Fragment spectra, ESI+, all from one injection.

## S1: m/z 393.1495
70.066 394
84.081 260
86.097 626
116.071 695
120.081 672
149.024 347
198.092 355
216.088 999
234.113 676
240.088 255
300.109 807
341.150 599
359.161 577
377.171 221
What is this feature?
Neutral losses: H2S to 359.161. Fragments with one fitting formula: 120.081 C8H10N+, 116.071 C5H10NO2+, 86.097 C5H12N+, 84.081 C5H10N+, 70.066 C4H8N+. Possible markers: 120.081 (phenylalanine immonium), 86.097 (leucine or isoleucine immonium), 84.081 (lysine or pipecolate immonium). Formula: undetermined. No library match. tR 144 s.

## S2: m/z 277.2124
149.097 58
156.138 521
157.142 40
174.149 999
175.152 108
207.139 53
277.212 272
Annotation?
Tentative composition C13H29N2O4+. Confidence 0.66. tR 107 s.
Peaks: 277.212: precursor; 174.149: C9H20NO2+; 156.138: C9H18NO+; 149.097: C10H13O+

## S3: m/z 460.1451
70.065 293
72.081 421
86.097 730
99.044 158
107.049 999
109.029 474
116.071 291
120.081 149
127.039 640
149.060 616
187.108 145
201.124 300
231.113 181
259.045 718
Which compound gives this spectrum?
Fragments with one fitting formula: 127.039 C6H7O3+, 120.081 C8H10N+, 116.071 C5H10NO2+, 109.029 C6H5O2+, 107.049 C7H7O+, 99.044 C5H7O2+, 86.097 C5H12N+, 72.081 C4H10N+, 70.065 C4H8N+. Possible markers: 86.097 (leucine or isoleucine immonium), 70.065 (proline immonium). Formula: undetermined. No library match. tR 143 s.

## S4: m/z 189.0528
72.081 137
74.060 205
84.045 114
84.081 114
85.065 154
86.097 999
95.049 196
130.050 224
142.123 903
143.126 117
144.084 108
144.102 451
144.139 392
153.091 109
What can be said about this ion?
Fragments with one fitting formula: 130.050 C5H8NO3+, 95.049 C6H7O+, 85.065 C5H9O+, 84.081 C5H10N+, 84.045 C4H6NO+, 74.060 C3H8NO+, 72.081 C4H10N+. Formula: undetermined. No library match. tR 25 s.

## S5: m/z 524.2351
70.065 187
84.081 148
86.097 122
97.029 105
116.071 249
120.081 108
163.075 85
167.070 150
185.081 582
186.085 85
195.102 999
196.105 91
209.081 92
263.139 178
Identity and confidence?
The ion is C22H38NO13+. Likely class: Organooxygen compounds. This scan alone may not settle the call. Confidence 0.97. tR 135 s.
Peaks: 209.081: C11H13O4+; 195.102: C11H15O3+; 185.081: C9H13O4+; 167.070: C9H11O3+; 163.075: C10H11O2+; 97.029: C5H5O2+

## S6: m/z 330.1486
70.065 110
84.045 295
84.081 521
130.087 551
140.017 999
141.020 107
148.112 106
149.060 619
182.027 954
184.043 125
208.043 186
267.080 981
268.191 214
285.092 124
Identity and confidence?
Neutral losses: C2H7N to 285.092. Formula candidates: C14H24N3O4S+ (score 0.65, explains 82%). If right, neutral C14H23N3O4S, [M+H]+. Assuming C14H24N3O4S+: main product ions: 285.092 C12H17N2O4S+, 267.080 C12H15N2O3S+, 184.043 C8H10NO2S+, 182.027 C8H8NO2S+, 149.060 C9H9O2+, 148.112 C10H14N+, 140.017 C6H6NOS+, 130.087 C6H12NO2+, 84.081 C5H10N+, 84.045 C4H6NO+, 70.065 C4H8N+. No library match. tR 100 s.

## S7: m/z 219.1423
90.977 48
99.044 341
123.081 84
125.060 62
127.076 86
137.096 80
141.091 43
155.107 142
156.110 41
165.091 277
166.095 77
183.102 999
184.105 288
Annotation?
Likely formula C10H16O4 ([M+NH4]+, ion C10H20NO4+). The selected precursor is its M+1 isotope peak. Confidence 0.92. tR 108 s.

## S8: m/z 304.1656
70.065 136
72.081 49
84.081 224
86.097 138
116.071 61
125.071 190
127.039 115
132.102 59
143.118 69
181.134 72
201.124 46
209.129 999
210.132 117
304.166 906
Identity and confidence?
Tentative composition C16H22N3O3+. Confidence 0.51. tR 39 s.
Peaks: 304.166: precursor; 209.129: C11H17N2O2+ (loss of C5H5NO); 201.124: C9H17N2O3+; 181.134: C10H17N2O+; 143.118: C7H15N2O+; 132.102: C6H14NO2+; 127.039: C6H7O3+; 125.071: C6H9N2O+; 116.071: C5H10NO2+; 86.097: C5H12N+; 84.081: C5H10N+; 72.081: C4H10N+; 70.065: C4H8N+

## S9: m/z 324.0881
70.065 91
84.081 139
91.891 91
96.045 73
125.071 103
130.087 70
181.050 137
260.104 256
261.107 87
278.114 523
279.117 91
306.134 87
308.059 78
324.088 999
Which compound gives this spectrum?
Fragments with one fitting formula: 130.087 C6H12NO2+, 125.071 C6H9N2O+, 96.045 C5H6NO+, 84.081 C5H10N+, 70.065 C4H8N+. Possible markers: 84.081 (lysine or pipecolate immonium), 70.065 (proline immonium). Formula: undetermined. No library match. tR 116 s.

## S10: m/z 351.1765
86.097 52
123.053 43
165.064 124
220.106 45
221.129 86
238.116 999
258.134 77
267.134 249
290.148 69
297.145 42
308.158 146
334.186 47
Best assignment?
Tentative composition C14H27N2O8+. Likely class: Carboxylic acids and derivatives. Confidence 0.57. tR 40 s.
Peaks: 297.145: C14H21N2O5+ (loss of 3 H2O); 267.134: C13H19N2O4+ (loss of CH8O4); 258.134: C12H20NO5+ (loss of C2H7NO3); 221.129: C12H17N2O2+; 86.097: C5H12N+

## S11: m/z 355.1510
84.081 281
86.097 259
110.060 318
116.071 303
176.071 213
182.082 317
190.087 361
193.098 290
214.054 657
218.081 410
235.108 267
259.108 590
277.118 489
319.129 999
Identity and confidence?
Likely formula C16H22N2O7 ([M+H]+, ion C16H23N2O7+). Confidence 0.72. tR 164 s.
Peaks: 319.129: C16H19N2O5+ (loss of 2 H2O); 277.118: C14H17N2O4+ (loss of C2H6O3); 259.108: C14H15N2O3+ (loss of C2H8O4); 235.108: C12H15N2O3+; 218.081: C12H12NO3+; 193.098: C10H13N2O2+; 190.087: C11H12NO2+; 182.082: C9H12NO3+; 176.071: C10H10NO2+; 116.071: C5H10NO2+; 110.060: C6H8NO+; 86.097: C5H12N+; 84.081: C5H10N+

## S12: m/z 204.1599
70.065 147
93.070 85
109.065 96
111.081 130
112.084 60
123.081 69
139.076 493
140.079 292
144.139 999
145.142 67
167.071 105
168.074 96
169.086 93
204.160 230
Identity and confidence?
Tentative composition C10H22NO3+. Confidence 0.68. tR 124 s.
Peaks: 204.160: precursor; 144.139: C8H18NO+ (loss of C2H4O2); 123.081: C8H11O+ (loss of C2H11NO2); 111.081: C7H11O+ (loss of C3H11NO2); 109.065: C7H9O+ (loss of C3H13NO2); 93.070: C7H9+; 70.065: C4H8N+

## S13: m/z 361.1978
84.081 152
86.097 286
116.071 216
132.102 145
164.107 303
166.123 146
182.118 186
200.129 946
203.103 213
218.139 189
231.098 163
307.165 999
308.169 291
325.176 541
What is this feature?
Likely formula C16H28N2O7 ([M+H]+, ion C16H29N2O7+). Confidence 0.78. tR 77 s.
Peaks: 325.176: C16H25N2O5+ (loss of 2 H2O); 307.165: C16H23N2O4+ (loss of 3 H2O); 231.098: C9H15N2O5+; 218.139: C10H20NO4+; 203.103: C8H15N2O4+; 200.129: C10H18NO3+; 182.118: C10H16NO2+; 166.123: C10H16NO+; 164.107: C10H14NO+; 132.102: C6H14NO2+; 116.071: C5H10NO2+; 86.097: C5H12N+; 84.081: C5H10N+

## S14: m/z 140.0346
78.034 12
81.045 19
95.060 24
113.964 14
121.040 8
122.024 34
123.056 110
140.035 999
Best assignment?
The ion is C6H6NO3+. May be an in-source fragment. tR 26 s.

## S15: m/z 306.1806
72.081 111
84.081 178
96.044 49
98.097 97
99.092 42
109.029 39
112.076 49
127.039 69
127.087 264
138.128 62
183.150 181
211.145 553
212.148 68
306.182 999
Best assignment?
Tentative composition C16H24N3O3+. Confidence 0.59. tR 46 s.
Peaks: 306.182: precursor; 211.145: C11H19N2O2+ (loss of C5H5NO); 183.150: C10H19N2O+; 138.128: C9H16N+; 127.087: C6H11N2O+; 127.039: C6H7O3+; 112.076: C6H10NO+; 109.029: C6H5O2+; 99.092: C5H11N2+; 98.097: C6H12N+; 96.044: C5H6NO+; 84.081: C5H10N+; 72.081: C4H10N+

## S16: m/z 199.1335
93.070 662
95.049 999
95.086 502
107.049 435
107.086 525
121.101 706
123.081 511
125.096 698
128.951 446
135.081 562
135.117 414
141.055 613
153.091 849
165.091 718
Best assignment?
Likely formula C11H18O3 ([M+H]+, ion C11H19O3+). Confidence 0.85. tR 155 s.
Peaks: 165.091: C10H13O2+ (loss of CH6O); 153.091: C9H13O2+ (loss of C2H6O); 141.055: C7H9O3+ (loss of C4H10); 135.117: C10H15+ (loss of CH2O2 + H2O); 135.081: C9H11O+ (loss of C2H8O2); 125.096: C8H13O+ (loss of C3H6O2); 123.081: C8H11O+ (loss of C3H8O2); 121.101: C9H13+ (loss of C2H6O3); 107.086: C8H11+ (loss of C3H8O3); 107.049: C7H7O+ (loss of C4H12O2); 95.086: C7H11+; 95.049: C6H7O+; 93.070: C7H9+

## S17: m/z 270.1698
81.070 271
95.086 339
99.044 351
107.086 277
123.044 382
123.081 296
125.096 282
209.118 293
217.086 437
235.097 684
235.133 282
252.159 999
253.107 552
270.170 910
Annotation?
The ion is C14H24NO4+. This scan alone may not settle the call. Confidence 0.94. tR 177 s.
Peaks: 270.170: precursor; 252.159: C14H22NO3+ (loss of H2O); 235.133: C14H19O3+ (loss of H2O + NH3); 209.118: C12H17O3+ (loss of C2H7NO); 125.096: C8H13O+; 123.081: C8H11O+; 123.044: C7H7O2+; 107.086: C8H11+; 99.044: C5H7O2+; 95.086: C7H11+; 81.070: C6H9+

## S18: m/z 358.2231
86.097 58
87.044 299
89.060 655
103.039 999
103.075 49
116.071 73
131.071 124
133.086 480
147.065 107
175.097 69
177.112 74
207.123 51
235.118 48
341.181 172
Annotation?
Tentative composition C18H32NO6+. The call may need more than this one scan. Confidence 0.53. tR 137 s.
Peaks: 235.118: C10H19O6+; 207.123: C9H19O5+; 177.112: C8H17O4+; 175.097: C8H15O4+; 147.065: C6H11O4+; 133.086: C6H13O3+; 131.071: C6H11O3+; 103.075: C5H11O2+; 103.039: C4H7O3+; 89.060: C4H9O2+; 87.044: C4H7O2+

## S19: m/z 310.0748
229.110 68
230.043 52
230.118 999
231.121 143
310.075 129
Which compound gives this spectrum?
Neutral losses: SO3 to 230.118. Formula candidates: C14H16NO5S+ (score 0.81, explains 51%). If right, neutral C14H15NO5S, [M+H]+. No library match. tR 82 s.

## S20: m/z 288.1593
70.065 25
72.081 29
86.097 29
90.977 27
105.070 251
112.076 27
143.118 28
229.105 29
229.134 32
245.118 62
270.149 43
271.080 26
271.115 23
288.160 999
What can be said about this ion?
Tentative composition C17H22NO3+. Confidence 0.88. tR 62 s.
Peaks: 288.160: precursor; 270.149: C17H20NO2+ (loss of H2O); 245.118: C15H17O3+ (loss of C2H5N); 112.076: C6H10NO+; 105.070: C8H9+; 86.097: C5H12N+; 72.081: C4H10N+; 70.065: C4H8N+

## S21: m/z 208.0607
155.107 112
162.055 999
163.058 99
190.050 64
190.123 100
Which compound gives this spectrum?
Likely formula C10H9NO4 ([M+H]+, ion C10H10NO4+). Confidence 0.88. tR 83 s.
Peaks: 190.050: C10H8NO3+ (loss of H2O); 162.055: C9H8NO2+ (loss of CH2O2)

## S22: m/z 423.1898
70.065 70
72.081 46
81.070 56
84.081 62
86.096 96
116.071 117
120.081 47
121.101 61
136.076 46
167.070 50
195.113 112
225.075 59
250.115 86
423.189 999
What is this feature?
Likely formula C22H28N2O5 ([M+Na]+, ion C22H28N2NaO5+). Likely class: Phenols. Another ion of the same compound would help confirm this. Confidence 0.88. tR 172 s.
Peaks: 423.189: precursor; 225.075: C11H13O5+; 195.113: C10H15N2O2+; 167.070: C9H11O3+; 136.076: C8H10NO+; 121.101: C9H13+; 120.081: C8H10N+; 116.071: C5H10NO2+; 86.096: C5H12N+; 84.081: C5H10N+; 81.070: C6H9+; 72.081: C4H10N+; 70.065: C4H8N+

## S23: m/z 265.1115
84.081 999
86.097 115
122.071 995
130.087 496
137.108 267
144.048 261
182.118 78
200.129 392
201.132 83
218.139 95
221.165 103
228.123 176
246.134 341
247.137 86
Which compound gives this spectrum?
The ion is C12H17N4OS+. Likely class: Diazines. This scan alone may not settle the call. Confidence 0.98. tR 20 s.
Peaks: 144.048: C6H10NOS+; 137.108: C8H13N2+; 122.071: C6H8N3+; 86.097: C5H12N+; 84.081: C5H10N+

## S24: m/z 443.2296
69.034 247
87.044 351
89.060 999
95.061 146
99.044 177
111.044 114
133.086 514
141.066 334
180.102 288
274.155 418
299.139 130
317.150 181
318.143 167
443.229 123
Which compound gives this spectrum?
Likely formula C23H30N4O5 ([M+H]+, ion C23H31N4O5+). This scan alone may not settle the call. Confidence 0.73. tR 180 s.
Peaks: 443.229: precursor; 317.150: C17H21N2O4+; 299.139: C17H19N2O3+; 274.155: C15H20N3O2+; 180.102: C10H14NO2+; 141.066: C6H9N2O2+; 111.044: C6H7O2+; 99.044: C5H7O2+; 95.061: C5H7N2+; 87.044: C4H7O2+; 69.034: C4H5O+

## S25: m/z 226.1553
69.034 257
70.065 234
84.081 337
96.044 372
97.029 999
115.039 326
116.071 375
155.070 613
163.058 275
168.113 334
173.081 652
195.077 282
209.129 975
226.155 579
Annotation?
Tentative composition C11H20N3O2+. Confidence 0.80. tR 22 s.
Peaks: 226.155: precursor; 209.129: C11H17N2O2+ (loss of NH3); 168.113: C8H14N3O+ (loss of C3H6O); 116.071: C5H10NO2+; 97.029: C5H5O2+; 96.044: C5H6NO+; 84.081: C5H10N+; 70.065: C4H8N+; 69.034: C4H5O+

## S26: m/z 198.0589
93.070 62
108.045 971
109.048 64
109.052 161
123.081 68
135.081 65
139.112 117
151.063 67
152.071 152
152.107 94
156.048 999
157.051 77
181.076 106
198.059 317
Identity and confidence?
Tentative composition C9H12NO2S+. Confidence 0.77. tR 145 s.
Peaks: 198.059: precursor; 156.048: C7H10NOS+ (loss of C2H2O); 152.071: C8H10NO2+ (loss of CH2S); 135.081: C9H11O+ (loss of HNOS); 123.081: C8H11O+ (loss of CHNOS); 109.052: C6H7NO+•; 108.045: C6H6NO+ (loss of C3H6OS); 93.070: C7H9+

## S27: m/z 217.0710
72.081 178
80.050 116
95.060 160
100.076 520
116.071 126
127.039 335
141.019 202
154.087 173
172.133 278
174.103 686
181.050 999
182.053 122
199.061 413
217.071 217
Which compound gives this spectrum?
Tentative composition C9H13O6+. The call may need more than this one scan. tR 41 s.

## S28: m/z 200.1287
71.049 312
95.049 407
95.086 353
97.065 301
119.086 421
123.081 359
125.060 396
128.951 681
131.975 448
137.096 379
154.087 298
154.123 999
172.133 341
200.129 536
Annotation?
Tentative composition C10H18NO3+. Confidence 0.83. tR 80 s.
Peaks: 200.129: precursor; 172.133: C9H18NO2+ (loss of CO); 154.123: C9H16NO+ (loss of CH2O2); 154.087: C8H12NO2+ (loss of C2H6O); 137.096: C9H13O+ (loss of CH5NO2); 125.060: C7H9O2+ (loss of C3H9NO); 123.081: C8H11O+ (loss of C2H7NO2); 119.086: C9H11+ (loss of CH7NO3); 97.065: C6H9O+; 95.086: C7H11+; 95.049: C6H7O+; 71.049: C4H7O+

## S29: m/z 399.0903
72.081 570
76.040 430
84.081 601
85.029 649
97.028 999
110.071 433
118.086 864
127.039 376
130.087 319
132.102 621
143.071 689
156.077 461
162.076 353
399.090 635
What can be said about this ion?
Fragments with one fitting formula: 162.076 C6H12NO4+, 156.077 C6H10N3O2+, 143.071 C7H11O3+, 132.102 C6H14NO2+, 130.087 C6H12NO2+, 127.039 C6H7O3+, 118.086 C5H12NO2+, 110.071 C5H8N3+, 97.028 C5H5O2+, 85.029 C4H5O2+, 84.081 C5H10N+, 76.040 C2H6NO2+, 72.081 C4H10N+. Possible markers: 110.071 (histidine immonium), 84.081 (lysine or pipecolate immonium). Formula candidates: C13H15N6O9+ (score 0.22, explains 100%). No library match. tR 15 s.

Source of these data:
Organism: Homo sapiens
Acquired on: Q Exactive
Study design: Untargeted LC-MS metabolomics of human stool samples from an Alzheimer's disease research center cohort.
Material: stool
Title: U19 Stanford ADRC Samples
Keywords: metabolomics, stool samples
MassIVE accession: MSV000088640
